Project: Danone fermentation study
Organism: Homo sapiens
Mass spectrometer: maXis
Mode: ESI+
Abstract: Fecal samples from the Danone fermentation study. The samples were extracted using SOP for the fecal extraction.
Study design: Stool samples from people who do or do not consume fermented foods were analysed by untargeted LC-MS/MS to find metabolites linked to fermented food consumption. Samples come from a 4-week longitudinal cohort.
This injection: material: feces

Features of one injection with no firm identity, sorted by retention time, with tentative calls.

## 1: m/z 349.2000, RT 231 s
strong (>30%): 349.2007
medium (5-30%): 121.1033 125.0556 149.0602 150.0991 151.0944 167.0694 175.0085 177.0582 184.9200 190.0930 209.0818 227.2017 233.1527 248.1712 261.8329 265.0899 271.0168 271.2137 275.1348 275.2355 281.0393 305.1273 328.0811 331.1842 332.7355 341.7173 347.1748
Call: Tentative composition C20H29O5+.

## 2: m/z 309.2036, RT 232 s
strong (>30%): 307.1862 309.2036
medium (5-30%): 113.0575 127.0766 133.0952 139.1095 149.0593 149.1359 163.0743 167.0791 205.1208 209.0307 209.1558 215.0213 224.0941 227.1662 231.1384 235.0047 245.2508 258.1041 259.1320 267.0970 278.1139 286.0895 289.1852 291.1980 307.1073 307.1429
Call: Tentative composition C16H30NaO4+.

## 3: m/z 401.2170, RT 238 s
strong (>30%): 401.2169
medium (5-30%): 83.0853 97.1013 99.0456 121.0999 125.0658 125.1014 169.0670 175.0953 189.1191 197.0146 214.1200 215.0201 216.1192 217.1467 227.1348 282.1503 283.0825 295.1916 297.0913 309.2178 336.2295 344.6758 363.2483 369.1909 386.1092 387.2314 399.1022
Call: Precursor loses CH4O to 369.1909. Tentative composition C20H33O8+.

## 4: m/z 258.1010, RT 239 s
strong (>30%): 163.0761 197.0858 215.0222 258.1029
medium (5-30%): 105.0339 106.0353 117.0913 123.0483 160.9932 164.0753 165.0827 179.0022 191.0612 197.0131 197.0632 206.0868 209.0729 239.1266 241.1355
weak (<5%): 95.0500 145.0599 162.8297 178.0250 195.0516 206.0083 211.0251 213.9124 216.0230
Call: Fragments with one fitting formula: 117.0913 C6H13O2+.

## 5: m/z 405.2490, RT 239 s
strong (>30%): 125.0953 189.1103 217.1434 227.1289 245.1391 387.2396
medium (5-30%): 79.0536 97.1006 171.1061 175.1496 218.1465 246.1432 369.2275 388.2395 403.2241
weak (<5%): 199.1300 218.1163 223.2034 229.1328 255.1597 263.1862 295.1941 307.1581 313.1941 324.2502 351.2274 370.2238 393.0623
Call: Precursor loses 2 H2O to 369.2275. Tentative composition C20H37O8+. A better scan would help confirm this.

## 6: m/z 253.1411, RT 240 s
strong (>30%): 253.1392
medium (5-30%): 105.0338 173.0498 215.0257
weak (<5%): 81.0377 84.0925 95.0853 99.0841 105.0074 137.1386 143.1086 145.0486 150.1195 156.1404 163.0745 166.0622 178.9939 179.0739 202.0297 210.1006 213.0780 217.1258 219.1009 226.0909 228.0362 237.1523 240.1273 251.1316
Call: Tentative composition C12H22NaO4+. A better scan would help confirm this.

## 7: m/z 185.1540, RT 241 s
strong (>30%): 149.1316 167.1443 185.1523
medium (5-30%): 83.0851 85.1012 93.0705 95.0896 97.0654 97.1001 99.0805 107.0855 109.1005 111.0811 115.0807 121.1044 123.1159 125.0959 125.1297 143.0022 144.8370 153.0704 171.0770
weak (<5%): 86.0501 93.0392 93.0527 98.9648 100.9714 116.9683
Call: Precursor loses 2 H2O to 149.1316. Ion formula C11H21O2+; adduct and structure open. Class: Lactones.

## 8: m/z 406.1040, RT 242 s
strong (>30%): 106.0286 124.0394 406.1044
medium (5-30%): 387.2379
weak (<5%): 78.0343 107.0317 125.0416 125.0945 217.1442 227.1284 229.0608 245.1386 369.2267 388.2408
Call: Fragments with one fitting formula: 124.0394 C6H6NO2+, 78.0343 C5H4N+. Ranked ion formulas (unconfirmed): C16H19F3N3O4S+ (score 0.90, explains 79%). The first would be C16H18F3N3O4S as [M+H]+.

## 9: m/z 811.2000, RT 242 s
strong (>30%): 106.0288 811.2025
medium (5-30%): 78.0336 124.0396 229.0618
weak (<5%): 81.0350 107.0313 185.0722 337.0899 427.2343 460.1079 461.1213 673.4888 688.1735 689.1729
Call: Likely inositol hexanicotinate, O=C(OC1C(OC(=O)c2cccnc2)C(OC(=O)c2cccnc2)C(OC(=O)c2cccnc2)C(OC(=O)c2cccnc2)C1OC(=O)c1cccnc1)c1cccnc1 (C42H30N6O12, [M+H]+). Class: Carboxylic acids and derivatives.
Possible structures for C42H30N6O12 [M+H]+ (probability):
- inositol hexanicotinate, O=C(OC1C(OC(=O)c2cccnc2)C(OC(=O)c2cccnc2)C(OC(=O)c2cccnc2)C(OC(=O)c2cccnc2)C1OC(=O)c1cccnc1)c1cccnc1, p=79%
- other, p=21%

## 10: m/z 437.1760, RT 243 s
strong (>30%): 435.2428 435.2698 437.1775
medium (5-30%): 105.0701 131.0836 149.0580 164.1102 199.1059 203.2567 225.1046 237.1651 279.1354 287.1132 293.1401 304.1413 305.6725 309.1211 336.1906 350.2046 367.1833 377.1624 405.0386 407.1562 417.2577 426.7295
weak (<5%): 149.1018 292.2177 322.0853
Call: Tentative composition C20H30NaO9+. A better scan would help confirm this. Much of the strong signal is not assigned to this ion.

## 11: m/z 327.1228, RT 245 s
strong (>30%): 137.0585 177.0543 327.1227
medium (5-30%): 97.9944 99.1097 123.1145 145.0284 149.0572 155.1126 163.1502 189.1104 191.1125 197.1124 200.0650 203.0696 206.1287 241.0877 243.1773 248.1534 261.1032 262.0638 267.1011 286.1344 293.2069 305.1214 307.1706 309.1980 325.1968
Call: Precursor loses C2H4O2 to 267.1011. C19H19O5+; most likely C19H18O5 as [M+H]+. No structure assigned.

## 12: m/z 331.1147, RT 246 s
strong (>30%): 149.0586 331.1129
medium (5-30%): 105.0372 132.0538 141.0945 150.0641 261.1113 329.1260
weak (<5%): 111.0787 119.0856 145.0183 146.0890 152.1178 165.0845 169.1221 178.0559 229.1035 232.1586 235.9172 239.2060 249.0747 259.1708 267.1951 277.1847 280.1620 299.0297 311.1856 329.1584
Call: Tentative composition C16H20NaO6+.

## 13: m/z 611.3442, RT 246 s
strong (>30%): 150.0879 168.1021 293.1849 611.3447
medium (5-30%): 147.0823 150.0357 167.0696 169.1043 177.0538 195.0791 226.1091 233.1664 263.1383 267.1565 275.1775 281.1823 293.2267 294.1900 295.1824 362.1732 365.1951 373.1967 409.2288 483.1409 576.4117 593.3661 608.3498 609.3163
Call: C33H47N4O7+; most likely C33H46N4O7 as [M+H]+. No structure assigned. Class: Tetrapyrroles and derivatives. A better scan would help confirm this.

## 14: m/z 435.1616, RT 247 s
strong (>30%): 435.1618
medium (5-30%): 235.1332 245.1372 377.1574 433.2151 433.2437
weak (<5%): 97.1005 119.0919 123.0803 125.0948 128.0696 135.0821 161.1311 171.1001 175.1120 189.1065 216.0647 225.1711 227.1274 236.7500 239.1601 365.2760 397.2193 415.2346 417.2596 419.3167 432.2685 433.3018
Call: Tentative composition C20H28NaO9+. A better scan would help confirm this.

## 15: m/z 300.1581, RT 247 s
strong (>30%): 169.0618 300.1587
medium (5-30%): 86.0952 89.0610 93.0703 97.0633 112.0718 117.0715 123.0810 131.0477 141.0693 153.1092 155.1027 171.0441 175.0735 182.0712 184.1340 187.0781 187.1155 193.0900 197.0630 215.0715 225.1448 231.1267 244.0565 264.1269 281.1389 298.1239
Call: Ion formula C18H22NO3+; adduct and structure open. A better scan would help confirm this.
